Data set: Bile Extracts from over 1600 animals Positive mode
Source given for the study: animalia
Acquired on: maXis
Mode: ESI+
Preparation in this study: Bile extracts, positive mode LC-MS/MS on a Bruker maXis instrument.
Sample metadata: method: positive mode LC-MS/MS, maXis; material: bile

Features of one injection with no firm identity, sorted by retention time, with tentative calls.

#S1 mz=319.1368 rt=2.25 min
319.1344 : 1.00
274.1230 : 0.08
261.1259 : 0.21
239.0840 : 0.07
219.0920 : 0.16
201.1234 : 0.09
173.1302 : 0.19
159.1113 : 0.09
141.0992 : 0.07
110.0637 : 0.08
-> Ion formula probably C12H24NaO8+. A better scan would help confirm this.

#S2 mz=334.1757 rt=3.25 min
255.1205 : 0.07
255.0721 : 0.09
229.0840 : 0.06 C14H13O3+
227.1176 : 0.08 C14H15N2O+
192.1195 : 0.09
191.1192 : 0.18
187.1083 : 0.12 C8H15N2O3+
121.0822 : 0.14
120.0809 : 1.00 C8H10N+
116.0700 : 0.41 C5H10NO2+
-> Ion formula probably C17H24N3O4+.
Ranked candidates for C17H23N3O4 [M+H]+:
Ala-Phe-Pro, CC(N)C(=O)NC(Cc1ccccc1)C(=O)N1CCCC1C(=O)O, p=0.23
Phe-Ala-Pro, CC(NC(=O)C(N)Cc1ccccc1)C(=O)N1CCCC1C(=O)O, p=0.12
not listed, p=0.65

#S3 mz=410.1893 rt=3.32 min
284.1978 : 0.10
216.0686 : 0.09
201.1227 : 1.00 C9H17N2O3+
201.0868 : 0.09 C8H13N2O4+
182.0783 : 0.11
165.0566 : 0.18
156.1039 : 0.09
141.1040 : 0.13
136.0706 : 0.22 C3H10N3O3+
120.0818 : 0.12
-> Ion formula probably C19H28N3O7+.
Ranked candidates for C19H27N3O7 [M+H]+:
Asp-Leu-Tyr, CC(C)CC(NC(=O)C(N)CC(=O)O)C(=O)NC(Cc1ccc(O)cc1)C(=O)O, p=0.07
Asp-Ile-Tyr, CCC(C)C(NC(=O)C(N)CC(=O)O)C(=O)NC(Cc1ccc(O)cc1)C(=O)O, p=0.05
Leu-Asp-Tyr, CC(C)CC(N)C(=O)NC(CC(=O)O)C(=O)NC(Cc1ccc(O)cc1)C(=O)O, p=0.03
not listed, p=0.85

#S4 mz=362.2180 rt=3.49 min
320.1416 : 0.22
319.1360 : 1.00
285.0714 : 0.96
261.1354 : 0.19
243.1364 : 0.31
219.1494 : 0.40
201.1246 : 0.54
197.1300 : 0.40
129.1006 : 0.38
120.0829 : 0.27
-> No confident match or formula.

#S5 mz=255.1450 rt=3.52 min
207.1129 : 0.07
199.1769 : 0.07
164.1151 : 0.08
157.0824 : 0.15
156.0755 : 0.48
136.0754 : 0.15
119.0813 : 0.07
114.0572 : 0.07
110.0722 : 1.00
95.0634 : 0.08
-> Ranked ion formulas (unconfirmed): C11H19N4O3+ (score 0.23, explains 65%).

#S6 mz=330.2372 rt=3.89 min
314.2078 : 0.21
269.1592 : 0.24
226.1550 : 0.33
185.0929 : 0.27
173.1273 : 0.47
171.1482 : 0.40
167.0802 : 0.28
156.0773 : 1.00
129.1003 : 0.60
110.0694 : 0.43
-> Ranked ion formulas (unconfirmed): C16H32N3O4+ (score 0.24, explains 88%).

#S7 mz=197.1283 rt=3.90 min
181.0715 : 0.35
154.0678 : 0.07
147.1149 : 0.19
132.0848 : 0.06
130.0854 : 0.33 C6H12NO2+ loss of C4H5N
129.1005 : 0.13 C6H13N2O+ loss of C4H4O
121.0843 : 0.12
120.0798 : 1.00 C8H10N+ loss of C2H7NO2
110.0685 : 0.08
103.0529 : 0.27 C8H7+ loss of C2H10N2O2
-> Ion formula probably C10H17N2O2+.

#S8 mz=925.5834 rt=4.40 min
922.0090 : 0.05
501.3087 : 0.03
500.3044 : 0.11 C22H46NO11+
484.2898 : 0.04
483.2964 : 0.10
482.2938 : 0.33 C22H44NO10+
467.2797 : 0.02
466.2845 : 0.09
465.2859 : 0.30
464.2812 : 1.00
-> Ion formula probably C50H82N2NaO12+. Another ion of the same compound would help confirm this.

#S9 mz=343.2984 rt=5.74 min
343.2945 : 0.44 C24H39O+ (precursor)
215.1781 : 1.00 C16H23+
201.1658 : 0.49
189.1600 : 0.43
187.1460 : 0.34 C14H19+
175.1459 : 0.40 C13H19+
161.1302 : 0.57 C12H17+
147.1161 : 0.49 C11H15+
135.1164 : 0.51 C10H15+
133.1044 : 0.54
-> Ion formula probably C24H39O+.

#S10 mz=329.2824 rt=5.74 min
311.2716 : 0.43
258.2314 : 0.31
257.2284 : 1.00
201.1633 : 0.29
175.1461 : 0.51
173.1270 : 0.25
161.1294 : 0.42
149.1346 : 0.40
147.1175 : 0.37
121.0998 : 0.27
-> Mass differences fit H2O to 311.2716.

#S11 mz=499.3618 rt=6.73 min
305.2464 : 0.30 C20H33O2+
262.2218 : 0.16
261.2204 : 1.00 C18H29O+
209.1168 : 0.13 C12H17O3+
165.0897 : 0.28 C10H13O2+
149.0950 : 0.13 C10H13O+
147.0803 : 0.24 C10H11O+
135.0790 : 0.09 C9H11O+
133.0856 : 0.21
121.0647 : 0.72 C8H9O+
-> [M+H]+ of C28H50O7; a weak lead is CCCCCCCCCCc1ccc(OCCOCCOCCOCCOCCOCCO)cc1 or something close to it.
Ranked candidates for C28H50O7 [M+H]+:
CCCCCCCCCCc1ccc(OCCOCCOCCOCCOCCOCCO)cc1, p=0.63
not listed, p=0.37

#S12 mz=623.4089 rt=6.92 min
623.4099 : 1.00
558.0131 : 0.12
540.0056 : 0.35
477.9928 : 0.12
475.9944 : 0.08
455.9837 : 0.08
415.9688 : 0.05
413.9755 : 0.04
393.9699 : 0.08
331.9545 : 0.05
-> Ion formula probably C35H59O9+. A better scan would help confirm this.

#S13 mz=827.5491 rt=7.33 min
827.5494 : 1.00 C44H80N2O10P+ (precursor)
771.4464 : 0.01
544.2709 : 0.02
431.2989 : 0.01
429.2494 : 0.01
399.3147 : 0.01
247.2011 : 0.01 C12H27N2O3+
184.0748 : 0.08 C12H10NO+
149.0504 : 0.01
147.1117 : 0.01 C6H15N2O2+
-> A weak lead: PC 36:6;O2, C44H76NO10P, [M+NH4]+.

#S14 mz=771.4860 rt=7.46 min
771.4877 : 1.00 C38H73N2NaO10P+ (precursor)
769.4921 : 0.02
769.4308 : 0.01
519.2557 : 0.01
361.3216 : 0.01
353.2656 : 0.01
339.2947 : 0.01 C18H40N2NaO2+
184.0747 : 0.04 C12H10NO+
149.0624 : 0.01
146.9844 : 0.01 C4H4O4P+
-> Ion formula probably C38H73N2NaO10P+. Another ion of the same compound would help confirm this.

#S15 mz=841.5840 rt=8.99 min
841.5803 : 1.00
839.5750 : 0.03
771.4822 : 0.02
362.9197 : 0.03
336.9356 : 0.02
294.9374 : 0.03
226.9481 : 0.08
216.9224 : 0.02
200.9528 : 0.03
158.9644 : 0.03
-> Ion formula probably C47H83N2NaO7P+. Another ion of the same compound would help confirm this.

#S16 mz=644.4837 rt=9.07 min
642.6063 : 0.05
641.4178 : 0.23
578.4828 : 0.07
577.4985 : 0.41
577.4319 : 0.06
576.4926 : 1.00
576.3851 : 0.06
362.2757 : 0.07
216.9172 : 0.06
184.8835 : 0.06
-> Ion formula probably C37H67NNaO6+. Another ion of the same compound would help confirm this.

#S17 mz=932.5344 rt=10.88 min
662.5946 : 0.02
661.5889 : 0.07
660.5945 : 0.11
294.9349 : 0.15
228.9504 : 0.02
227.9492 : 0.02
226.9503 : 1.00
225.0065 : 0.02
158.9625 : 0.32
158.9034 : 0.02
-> Ion formula probably C49H81NaO13P+. What was isolated is the M+1 isotope of that ion.

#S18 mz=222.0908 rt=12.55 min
222.0905 : 0.82 C15H12NO+ (precursor)
204.0838 : 0.20
179.0905 : 0.05
177.9550 : 0.10
132.9432 : 0.05
131.9766 : 0.10
113.9598 : 0.12
107.0542 : 0.05
106.0344 : 0.13
105.0333 : 1.00 C7H5O+
-> Ion formula probably C15H12NO+. A better scan would help confirm this.
